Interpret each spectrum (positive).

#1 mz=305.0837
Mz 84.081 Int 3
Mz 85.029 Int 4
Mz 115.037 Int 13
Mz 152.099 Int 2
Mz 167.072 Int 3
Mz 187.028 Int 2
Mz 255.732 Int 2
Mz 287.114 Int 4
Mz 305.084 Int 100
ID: Low-mass fragments fit 85.029 C4H5O2+, 84.081 C5H10N+. It comes off at 23 s.

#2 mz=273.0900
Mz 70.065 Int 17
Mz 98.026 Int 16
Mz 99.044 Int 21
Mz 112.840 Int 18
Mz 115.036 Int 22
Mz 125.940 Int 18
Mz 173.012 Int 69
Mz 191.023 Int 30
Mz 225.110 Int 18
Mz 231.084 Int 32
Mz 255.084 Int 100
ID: Low-mass fragments fit 99.044 C5H7O2+, 70.065 C4H8N+. It comes off at 27 s.

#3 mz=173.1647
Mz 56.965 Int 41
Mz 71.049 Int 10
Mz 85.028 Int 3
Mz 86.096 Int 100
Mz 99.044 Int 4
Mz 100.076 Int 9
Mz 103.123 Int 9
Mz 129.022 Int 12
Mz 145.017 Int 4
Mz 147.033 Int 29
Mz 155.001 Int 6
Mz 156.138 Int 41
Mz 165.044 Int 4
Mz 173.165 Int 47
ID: Losses from the precursor: NH3 to 156.138. C9H21N2O+; most likely C9H20N2O as [M+H]+. No structure assigned. Likely class: Carboximidic acids and derivatives. A better scan would help confirm this. It comes off at 27 s.

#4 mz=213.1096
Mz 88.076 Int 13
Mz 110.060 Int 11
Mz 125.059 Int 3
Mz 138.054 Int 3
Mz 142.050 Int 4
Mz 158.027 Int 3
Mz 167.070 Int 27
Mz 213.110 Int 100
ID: Low-mass fragments fit 142.050 C6H8NO3+, 88.076 C4H10NO+. It comes off at 92 s.

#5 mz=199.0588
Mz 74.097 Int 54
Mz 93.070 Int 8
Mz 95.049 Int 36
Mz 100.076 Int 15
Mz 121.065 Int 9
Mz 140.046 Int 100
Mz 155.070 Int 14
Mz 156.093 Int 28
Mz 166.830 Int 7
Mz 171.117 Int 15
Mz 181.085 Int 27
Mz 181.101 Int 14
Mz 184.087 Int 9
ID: Losses from the precursor: CO2 to 155.070. Fragments: 155.070 C8H11O3+, 121.065 C8H9O+, 95.049 C6H7O+, 93.070 C7H9+. C9H11O5+; most likely C9H10O5 as [M+H]+. No structure assigned. It comes off at 96 s.

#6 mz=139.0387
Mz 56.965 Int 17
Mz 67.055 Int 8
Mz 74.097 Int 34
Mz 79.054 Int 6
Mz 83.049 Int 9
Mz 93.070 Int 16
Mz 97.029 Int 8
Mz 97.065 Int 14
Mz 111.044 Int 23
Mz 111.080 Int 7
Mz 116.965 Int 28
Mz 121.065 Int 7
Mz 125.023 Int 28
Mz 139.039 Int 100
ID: Losses from the precursor: CO to 111.044, C2H2O to 97.029. Assigned ions: 125.023 C6H5O3+, 111.044 C6H7O2+. Composition C7H7O3+; not identified further. It comes off at 143 s.

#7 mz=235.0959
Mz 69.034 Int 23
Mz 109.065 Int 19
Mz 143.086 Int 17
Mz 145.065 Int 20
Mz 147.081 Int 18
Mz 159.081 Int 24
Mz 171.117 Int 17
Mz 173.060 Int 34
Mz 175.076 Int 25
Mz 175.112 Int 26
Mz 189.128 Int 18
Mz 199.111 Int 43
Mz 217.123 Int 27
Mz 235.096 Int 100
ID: Losses from the precursor: C2H4O2 to 175.076. Main product ions: 175.076 C11H11O2+, 173.060 C11H9O2+, 159.081 C11H11O+, 145.065 C10H9O+, 109.065 C7H9O+, 69.034 C4H5O+. Composition C13H15O4+; not identified further. It comes off at 154 s.

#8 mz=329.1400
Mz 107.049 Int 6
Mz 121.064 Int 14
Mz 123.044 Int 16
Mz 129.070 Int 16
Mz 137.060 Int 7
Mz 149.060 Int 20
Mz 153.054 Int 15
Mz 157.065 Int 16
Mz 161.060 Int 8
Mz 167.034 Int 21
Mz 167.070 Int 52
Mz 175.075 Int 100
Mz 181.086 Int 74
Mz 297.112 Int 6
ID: Formula candidates: C16H25O5S+ (89% of fragment height). Under C16H25O5S+: main product ions: 181.086 C10H13O3+, 175.075 C11H11O2+. It comes off at 161 s.

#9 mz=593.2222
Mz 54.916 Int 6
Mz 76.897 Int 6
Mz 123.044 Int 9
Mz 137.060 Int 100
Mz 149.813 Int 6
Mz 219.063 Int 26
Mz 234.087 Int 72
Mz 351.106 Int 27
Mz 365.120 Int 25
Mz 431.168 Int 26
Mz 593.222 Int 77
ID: Fragment formulas: 351.106 C15H20NaO8+, 137.060 C8H9O2+. [M+Na]+ of C27H38O13; a weak lead is COc1cc(C(O)C(CO)Oc2c(OC)cc(CCCO)cc2OC)ccc1OC1OC(CO)C(O)C(O)C1O or something close to it. Likely class: Lignan glycosides. It comes off at 168 s.
Ranked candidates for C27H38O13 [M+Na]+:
- 22% COc1cc(C(O)C(CO)Oc2c(OC)cc(CCCO)cc2OC)ccc1OC1OC(CO)C(O)C(O)C1O
- 78% none of these

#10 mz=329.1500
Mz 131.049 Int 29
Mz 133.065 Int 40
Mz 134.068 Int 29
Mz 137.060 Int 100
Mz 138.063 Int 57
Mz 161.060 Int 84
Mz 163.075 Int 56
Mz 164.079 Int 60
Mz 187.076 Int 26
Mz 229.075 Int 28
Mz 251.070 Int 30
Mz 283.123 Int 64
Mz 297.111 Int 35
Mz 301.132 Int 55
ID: Unknown. It comes off at 185 s.

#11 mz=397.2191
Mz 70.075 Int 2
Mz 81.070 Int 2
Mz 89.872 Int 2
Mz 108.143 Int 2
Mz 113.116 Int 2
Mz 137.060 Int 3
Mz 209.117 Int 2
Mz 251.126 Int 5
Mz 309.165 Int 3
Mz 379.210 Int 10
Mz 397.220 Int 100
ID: Losses from the precursor: H2O to 379.210. Fragments: 379.210 C19H32NaO6+, 251.126 C12H20NaO4+, 137.060 C8H9O2+. Ion formula probably C19H34NaO7+. It comes off at 187 s.

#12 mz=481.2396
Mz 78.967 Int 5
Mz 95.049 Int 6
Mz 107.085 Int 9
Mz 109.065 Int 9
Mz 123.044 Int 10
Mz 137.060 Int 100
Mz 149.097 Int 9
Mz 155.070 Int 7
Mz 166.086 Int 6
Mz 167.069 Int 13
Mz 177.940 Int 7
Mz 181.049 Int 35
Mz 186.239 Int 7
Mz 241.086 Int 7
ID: Low-mass fragments fit 155.070 C8H11O3+, 123.044 C7H7O2+, 109.065 C7H9O+, 107.085 C8H11+. It comes off at 215 s.

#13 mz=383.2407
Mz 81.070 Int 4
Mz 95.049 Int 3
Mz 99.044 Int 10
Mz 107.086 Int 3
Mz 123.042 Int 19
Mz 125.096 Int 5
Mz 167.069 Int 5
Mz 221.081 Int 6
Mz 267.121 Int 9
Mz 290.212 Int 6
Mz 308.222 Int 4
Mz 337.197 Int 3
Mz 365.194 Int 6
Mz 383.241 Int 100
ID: Low-mass fragments fit 125.096 C8H13O+, 107.086 C8H11+, 99.044 C5H7O2+, 95.049 C6H7O+, 81.070 C6H9+. It comes off at 222 s.

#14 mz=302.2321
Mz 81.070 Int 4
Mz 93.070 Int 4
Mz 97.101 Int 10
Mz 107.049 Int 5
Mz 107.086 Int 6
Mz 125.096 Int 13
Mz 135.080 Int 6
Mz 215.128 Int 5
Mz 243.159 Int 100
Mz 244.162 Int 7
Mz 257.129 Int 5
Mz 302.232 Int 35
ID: Losses from the precursor: C3H9N to 243.159. Main product ions: 243.159 C13H23O4+, 215.128 C11H19O4+, 135.080 C9H11O+, 125.096 C8H13O+, 107.086 C8H11+, 97.101 C7H13+. Likely 2-(9-ethoxy-9-oxononanoyl)oxyethyl-trimethylazanium, CCOC(=O)CCCCCCCC(=O)OCC[N+](C)(C)C (C16H32NO4, [M]+). It comes off at 226 s.
Ranked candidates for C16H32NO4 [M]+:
- 72% 2-(9-ethoxy-9-oxononanoyl)oxyethyl-trimethylazanium, CCOC(=O)CCCCCCCC(=O)OCC[N+](C)(C)C
- 28% none of these

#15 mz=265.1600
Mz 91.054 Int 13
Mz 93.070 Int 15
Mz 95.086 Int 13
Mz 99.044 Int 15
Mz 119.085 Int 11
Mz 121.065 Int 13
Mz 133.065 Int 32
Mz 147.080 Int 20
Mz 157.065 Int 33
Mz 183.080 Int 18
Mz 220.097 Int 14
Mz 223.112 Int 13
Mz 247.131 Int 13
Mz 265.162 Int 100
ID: Low-mass fragments fit 121.065 C8H9O+, 119.085 C9H11+, 95.086 C7H11+, 93.070 C7H9+, 91.054 C7H7+. It comes off at 235 s.

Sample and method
Organism or sample type: Homo sapiens
MS platform: Q Exactive
Sample metadata: treatment: sleep restriction/sleep loss; material: stool; method: C18 reverse phase, positive mode, Q Exactive; time: visit 2; extract: ethanol-water (9:1)
Data set: ONR Primary - Stool
Keywords: metabolomics, GNPS, Humans, Sleep
